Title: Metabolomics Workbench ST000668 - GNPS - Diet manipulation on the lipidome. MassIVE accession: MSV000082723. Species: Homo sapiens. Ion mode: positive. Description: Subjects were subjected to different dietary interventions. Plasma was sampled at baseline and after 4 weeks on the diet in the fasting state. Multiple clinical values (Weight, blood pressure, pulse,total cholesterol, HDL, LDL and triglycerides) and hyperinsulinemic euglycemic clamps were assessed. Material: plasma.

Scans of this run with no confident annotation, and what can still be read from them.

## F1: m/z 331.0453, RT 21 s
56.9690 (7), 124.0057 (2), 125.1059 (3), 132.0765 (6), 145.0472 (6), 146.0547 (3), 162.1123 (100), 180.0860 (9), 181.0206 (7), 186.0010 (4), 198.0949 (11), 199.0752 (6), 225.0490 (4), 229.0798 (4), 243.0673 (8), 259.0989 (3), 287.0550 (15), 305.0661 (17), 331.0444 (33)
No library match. Formula: undetermined. Neutral losses: CO2 to 287.0550.

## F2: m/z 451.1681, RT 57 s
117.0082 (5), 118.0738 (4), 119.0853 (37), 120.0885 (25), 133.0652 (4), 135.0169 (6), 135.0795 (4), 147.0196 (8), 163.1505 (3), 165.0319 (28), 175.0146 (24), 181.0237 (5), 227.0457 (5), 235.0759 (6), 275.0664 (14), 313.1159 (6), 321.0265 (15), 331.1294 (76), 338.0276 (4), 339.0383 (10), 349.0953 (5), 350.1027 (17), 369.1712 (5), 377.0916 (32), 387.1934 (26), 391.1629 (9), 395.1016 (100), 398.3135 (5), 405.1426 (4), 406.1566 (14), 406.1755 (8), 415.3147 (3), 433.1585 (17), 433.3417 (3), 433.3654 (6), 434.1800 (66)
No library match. Formula: undetermined. Neutral losses: H2O to 433.1585. Small ions: 119.0853 C9H11+.

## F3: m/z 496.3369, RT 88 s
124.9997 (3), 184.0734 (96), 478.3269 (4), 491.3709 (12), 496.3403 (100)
Fragment formulas: 478.3269 C24H49NO6P+, 184.0734 C5H15NO4P+. Tentative composition C24H51NO7P+. Class: Glycerophospholipids. (p = 0.81)

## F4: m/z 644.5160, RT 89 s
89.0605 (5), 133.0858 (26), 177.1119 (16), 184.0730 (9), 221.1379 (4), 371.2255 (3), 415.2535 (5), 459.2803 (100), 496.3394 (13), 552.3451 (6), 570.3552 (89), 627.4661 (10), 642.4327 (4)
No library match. Formula: undetermined. Small ions: 133.0858 C6H13O3+, 89.0605 C4H9O2+. Possible markers: 133.0858 (polyethylene glycol unit).

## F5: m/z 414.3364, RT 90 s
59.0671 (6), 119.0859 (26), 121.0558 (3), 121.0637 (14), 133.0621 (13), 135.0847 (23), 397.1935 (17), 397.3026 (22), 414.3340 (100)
Ion formula C27H44NO2+; adduct and structure open.

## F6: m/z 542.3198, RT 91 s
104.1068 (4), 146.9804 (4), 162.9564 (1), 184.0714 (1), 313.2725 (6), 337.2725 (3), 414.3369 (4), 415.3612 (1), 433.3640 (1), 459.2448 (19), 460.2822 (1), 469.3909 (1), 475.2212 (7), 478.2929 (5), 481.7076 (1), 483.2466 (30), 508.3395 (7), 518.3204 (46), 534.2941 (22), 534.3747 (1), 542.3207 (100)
Tentative composition C26H50NNaO7P+.

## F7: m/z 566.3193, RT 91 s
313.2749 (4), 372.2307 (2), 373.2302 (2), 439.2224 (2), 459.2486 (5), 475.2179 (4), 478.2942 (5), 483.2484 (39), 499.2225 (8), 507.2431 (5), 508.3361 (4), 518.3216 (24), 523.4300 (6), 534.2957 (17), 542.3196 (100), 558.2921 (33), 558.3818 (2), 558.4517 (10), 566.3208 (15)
Ion formula C28H50NNaO7P+; adduct and structure open.

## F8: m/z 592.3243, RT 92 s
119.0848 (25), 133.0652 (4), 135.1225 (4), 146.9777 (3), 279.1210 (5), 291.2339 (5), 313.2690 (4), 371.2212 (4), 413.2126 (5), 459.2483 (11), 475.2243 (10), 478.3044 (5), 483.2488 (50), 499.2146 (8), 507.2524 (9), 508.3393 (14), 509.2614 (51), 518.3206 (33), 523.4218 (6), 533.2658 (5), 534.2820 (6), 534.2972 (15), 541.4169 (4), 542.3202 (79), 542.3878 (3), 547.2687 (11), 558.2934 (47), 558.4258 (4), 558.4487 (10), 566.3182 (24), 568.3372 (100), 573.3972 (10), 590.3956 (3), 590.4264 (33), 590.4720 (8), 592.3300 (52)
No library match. Formula: undetermined. Neutral losses: C2H7N to 547.2687. Small ions: 119.0848 C9H11+.

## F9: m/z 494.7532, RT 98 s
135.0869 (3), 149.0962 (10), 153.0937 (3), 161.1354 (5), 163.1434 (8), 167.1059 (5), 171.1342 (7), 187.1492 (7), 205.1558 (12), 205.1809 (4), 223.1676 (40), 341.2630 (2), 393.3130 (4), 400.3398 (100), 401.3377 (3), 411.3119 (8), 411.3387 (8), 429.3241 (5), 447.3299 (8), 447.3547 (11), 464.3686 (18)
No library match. Formula: undetermined. Small ions: 163.1434 C7H19N2O2+, 149.0962 C10H13O+.

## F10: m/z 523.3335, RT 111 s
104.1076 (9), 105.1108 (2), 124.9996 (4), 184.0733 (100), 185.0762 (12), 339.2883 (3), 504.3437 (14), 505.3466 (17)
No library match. Candidate ion formulas, none certain: C26H48N2NaO7+, score 0.10. Small ions: 104.1076 C5H14NO+.

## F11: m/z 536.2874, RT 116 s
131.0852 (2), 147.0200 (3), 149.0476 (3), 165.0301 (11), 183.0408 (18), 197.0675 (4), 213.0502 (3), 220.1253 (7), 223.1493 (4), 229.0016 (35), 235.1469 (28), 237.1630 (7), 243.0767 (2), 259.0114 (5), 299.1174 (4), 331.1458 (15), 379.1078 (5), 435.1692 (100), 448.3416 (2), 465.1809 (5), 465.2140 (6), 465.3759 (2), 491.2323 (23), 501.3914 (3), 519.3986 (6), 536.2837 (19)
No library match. Candidate ion formulas, none certain: C25H48NO7P2+, score 0.24.

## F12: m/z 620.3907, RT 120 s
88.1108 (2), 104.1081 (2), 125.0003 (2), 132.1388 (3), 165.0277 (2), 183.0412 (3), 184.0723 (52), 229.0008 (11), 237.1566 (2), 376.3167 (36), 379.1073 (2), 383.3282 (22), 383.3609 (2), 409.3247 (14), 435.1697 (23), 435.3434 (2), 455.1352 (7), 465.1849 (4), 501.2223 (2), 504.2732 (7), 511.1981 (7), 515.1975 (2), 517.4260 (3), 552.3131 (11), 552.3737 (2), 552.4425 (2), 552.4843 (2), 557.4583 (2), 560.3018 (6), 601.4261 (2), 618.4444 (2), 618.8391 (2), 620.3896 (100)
Fragment formulas: 504.2732 C24H43NO8P+, 184.0723 C5H15NO4P+, 183.0412 C5H12O5P+, 132.1388 C7H18NO+. Tentative composition C31H59NO9P+.

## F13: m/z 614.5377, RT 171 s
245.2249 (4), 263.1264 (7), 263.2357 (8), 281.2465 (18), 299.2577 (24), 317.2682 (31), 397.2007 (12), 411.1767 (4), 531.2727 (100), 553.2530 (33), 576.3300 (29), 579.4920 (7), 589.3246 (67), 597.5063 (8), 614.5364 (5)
C36H72NO6+; most likely C36H68O6 as [M+NH4]+. No structure assigned. Much of the strong signal is not assigned to this ion.

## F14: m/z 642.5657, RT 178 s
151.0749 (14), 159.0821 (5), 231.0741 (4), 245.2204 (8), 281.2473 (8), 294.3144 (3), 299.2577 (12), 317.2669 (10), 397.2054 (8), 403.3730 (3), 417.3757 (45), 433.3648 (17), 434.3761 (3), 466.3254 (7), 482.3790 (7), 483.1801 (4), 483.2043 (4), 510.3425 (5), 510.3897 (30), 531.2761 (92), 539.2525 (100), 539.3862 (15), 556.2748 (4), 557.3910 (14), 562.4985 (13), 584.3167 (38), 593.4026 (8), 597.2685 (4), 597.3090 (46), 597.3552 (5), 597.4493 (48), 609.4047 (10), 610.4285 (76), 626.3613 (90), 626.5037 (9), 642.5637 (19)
Tentative composition C38H76NO6+. A better scan would help confirm this. Much of the strong signal is not assigned to this ion.

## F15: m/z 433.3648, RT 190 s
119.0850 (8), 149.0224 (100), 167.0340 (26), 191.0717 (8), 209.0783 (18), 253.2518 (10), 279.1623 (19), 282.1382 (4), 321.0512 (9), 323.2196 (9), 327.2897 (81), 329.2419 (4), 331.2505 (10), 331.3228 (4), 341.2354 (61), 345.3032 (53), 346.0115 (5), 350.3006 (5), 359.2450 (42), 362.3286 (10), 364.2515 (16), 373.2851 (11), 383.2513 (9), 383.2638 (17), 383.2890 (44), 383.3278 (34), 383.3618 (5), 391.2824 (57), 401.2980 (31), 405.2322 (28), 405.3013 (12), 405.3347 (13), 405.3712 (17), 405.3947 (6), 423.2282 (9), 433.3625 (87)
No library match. Formula: undetermined. Neutral losses: CO to 405.3712, C2H4 to 405.3347. Small ions: 119.0850 C9H11+.

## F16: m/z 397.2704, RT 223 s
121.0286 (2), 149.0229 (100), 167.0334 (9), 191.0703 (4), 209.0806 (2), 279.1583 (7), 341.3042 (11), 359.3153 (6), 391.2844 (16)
Tentative composition C21H42KO4+. This ion alone may not settle the call.
